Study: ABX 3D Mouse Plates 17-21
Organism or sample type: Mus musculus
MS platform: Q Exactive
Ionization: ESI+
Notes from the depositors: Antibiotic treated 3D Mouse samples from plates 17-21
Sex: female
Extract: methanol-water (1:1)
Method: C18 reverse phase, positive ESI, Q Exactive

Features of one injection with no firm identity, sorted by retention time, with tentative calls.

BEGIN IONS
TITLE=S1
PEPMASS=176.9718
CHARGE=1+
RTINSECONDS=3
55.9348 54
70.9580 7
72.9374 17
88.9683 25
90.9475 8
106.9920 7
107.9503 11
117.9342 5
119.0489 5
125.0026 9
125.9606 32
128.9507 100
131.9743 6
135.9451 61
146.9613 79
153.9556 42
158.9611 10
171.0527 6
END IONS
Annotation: Likely inorganic or metal-containing ion.

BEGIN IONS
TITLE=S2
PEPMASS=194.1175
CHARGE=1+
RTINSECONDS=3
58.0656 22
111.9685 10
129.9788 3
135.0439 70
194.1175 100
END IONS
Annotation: [M]+ of C11H16NO2; best candidate, uncertain: (4-carboxyphenyl)methyl-trimethylazanium, C[N+](C)(C)Cc1ccc(C(=O)O)cc1.
Annotated peaks: m/z 194.1175 C11H16NO2+ (precursor) | m/z 135.0439 C8H7O2+ loss of C3H9N | m/z 58.0656 C3H8N+ loss of C8H8O2
Candidates for C11H16NO2 [M]+, with the chance of each: (4-carboxyphenyl)methyl-trimethylazanium, C[N+](C)(C)Cc1ccc(C(=O)O)cc1: 58% | (3-carboxyphenyl)methyl-trimethylazanium, C[N+](C)(C)Cc1cccc(C(=O)O)c1: 6% | none of these: 36%

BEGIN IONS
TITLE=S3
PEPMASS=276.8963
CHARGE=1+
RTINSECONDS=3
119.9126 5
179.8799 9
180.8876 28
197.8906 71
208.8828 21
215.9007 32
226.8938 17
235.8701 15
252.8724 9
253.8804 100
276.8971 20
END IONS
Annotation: Likely inorganic or metal-containing ion.

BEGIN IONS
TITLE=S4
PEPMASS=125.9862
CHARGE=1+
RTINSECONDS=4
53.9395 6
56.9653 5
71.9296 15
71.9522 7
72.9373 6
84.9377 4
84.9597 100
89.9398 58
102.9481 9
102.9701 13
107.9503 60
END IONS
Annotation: Likely inorganic or metal-containing ion.

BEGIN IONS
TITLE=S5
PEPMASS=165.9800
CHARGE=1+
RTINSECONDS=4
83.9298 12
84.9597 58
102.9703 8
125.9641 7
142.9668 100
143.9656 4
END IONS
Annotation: Likely inorganic or metal-containing ion.

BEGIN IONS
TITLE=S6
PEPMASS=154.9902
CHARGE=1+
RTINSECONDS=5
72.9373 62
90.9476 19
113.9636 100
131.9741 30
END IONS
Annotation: Likely inorganic or metal-containing ion.

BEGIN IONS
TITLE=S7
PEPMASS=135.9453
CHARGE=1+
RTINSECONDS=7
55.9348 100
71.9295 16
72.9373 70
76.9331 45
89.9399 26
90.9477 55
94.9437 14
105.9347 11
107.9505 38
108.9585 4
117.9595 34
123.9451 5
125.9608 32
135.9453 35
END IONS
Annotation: Likely inorganic or metal-containing ion.

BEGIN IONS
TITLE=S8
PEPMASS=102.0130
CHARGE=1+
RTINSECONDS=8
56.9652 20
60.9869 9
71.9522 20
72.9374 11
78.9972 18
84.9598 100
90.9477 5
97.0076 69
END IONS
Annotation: Likely inorganic or metal-containing ion.

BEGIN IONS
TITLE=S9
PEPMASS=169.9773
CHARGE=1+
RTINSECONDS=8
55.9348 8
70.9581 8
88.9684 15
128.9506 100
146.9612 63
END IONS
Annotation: Likely inorganic or metal-containing ion.

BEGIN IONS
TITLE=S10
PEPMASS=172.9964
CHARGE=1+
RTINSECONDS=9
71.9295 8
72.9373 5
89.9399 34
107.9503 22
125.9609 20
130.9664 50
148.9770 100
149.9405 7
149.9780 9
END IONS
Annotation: Likely inorganic or metal-containing ion.

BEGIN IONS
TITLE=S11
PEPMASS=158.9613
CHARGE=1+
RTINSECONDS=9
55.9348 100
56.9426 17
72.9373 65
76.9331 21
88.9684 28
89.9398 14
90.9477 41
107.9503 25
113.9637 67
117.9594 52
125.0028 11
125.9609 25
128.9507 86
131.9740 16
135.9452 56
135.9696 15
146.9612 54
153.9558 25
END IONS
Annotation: Likely inorganic or metal-containing ion.

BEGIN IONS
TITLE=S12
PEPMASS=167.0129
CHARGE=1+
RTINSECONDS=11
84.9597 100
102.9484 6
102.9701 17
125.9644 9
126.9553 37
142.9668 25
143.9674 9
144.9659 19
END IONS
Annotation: Likely inorganic or metal-containing ion.

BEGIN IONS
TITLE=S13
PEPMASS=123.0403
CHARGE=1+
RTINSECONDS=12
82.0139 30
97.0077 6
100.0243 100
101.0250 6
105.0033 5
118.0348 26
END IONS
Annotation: Likely magnesium adduct ion: MgC4H7N2O+.

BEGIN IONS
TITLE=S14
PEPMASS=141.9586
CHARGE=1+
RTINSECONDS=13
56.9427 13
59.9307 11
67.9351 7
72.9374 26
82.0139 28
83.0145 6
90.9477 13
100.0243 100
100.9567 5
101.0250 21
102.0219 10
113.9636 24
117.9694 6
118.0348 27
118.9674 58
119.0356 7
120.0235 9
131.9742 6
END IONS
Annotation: Likely inorganic or metal-containing ion.

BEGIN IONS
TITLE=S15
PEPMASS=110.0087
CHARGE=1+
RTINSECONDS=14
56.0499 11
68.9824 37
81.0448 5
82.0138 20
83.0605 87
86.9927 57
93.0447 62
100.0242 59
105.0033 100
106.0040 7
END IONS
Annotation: Likely magnesium adduct ion: MgC3H4NO2+.

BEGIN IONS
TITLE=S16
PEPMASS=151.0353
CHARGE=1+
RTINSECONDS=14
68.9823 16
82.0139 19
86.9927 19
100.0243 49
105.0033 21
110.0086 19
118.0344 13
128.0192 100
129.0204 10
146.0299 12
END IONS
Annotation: Likely magnesium adduct ion: MgC5H7N2O2+.

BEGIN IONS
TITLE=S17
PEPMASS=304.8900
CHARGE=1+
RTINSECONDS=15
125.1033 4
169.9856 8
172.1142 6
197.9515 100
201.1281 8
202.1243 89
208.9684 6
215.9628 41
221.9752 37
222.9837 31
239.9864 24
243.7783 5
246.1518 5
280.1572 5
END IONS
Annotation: Likely inorganic or metal-containing ion.

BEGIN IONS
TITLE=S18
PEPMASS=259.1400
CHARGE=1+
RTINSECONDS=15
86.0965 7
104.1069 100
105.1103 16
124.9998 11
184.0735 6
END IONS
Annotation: Best ion formula, uncertain: C10H19N4O4+. Another ion of the same compound would help confirm this.
Annotated peaks: m/z 104.1069 C5H14NO+ loss of C5H5N3O3 | m/z 86.0965 C5H12N+ loss of C5H7N3O4

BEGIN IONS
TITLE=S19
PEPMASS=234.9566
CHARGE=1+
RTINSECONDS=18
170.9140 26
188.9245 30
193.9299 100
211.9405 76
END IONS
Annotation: Likely inorganic or metal-containing ion.

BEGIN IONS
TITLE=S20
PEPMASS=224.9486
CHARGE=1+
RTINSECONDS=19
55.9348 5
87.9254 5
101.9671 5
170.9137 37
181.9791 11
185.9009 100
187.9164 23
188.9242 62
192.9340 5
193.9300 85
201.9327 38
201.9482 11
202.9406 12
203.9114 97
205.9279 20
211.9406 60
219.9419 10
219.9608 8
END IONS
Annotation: Likely inorganic or metal-containing ion.

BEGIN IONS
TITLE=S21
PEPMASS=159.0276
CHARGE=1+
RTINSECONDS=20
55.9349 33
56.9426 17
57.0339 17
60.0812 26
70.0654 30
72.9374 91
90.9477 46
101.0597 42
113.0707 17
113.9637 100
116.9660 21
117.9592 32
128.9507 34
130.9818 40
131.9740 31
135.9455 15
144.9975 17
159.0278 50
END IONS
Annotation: Likely inorganic or metal-containing ion.

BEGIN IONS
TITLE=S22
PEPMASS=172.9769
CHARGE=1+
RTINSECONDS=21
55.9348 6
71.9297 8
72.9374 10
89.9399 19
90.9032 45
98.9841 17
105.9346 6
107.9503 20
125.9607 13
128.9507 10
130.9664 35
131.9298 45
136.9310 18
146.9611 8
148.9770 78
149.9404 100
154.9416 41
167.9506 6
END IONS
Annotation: Likely inorganic or metal-containing ion.

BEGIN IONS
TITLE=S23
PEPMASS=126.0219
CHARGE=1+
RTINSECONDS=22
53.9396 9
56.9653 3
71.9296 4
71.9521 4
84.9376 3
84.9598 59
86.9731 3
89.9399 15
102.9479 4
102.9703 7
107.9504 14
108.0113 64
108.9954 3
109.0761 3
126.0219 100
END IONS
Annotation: Best structure, with high confidence: Taurine, NCCS(=O)(=O)O (C2H7NO3S, [M+H]+).

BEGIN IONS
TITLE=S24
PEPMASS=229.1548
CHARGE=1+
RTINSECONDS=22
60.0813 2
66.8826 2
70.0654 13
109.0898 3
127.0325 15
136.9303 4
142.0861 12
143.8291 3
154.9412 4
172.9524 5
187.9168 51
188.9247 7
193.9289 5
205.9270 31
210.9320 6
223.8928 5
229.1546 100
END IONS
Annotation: Best ion formula, uncertain: C11H21N2O3+. This scan alone may not settle the call.

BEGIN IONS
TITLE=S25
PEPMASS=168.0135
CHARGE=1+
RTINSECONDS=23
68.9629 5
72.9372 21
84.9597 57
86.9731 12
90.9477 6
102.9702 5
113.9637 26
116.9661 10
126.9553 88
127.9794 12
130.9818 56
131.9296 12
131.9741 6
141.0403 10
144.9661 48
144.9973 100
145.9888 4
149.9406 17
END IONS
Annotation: Likely inorganic or metal-containing ion.
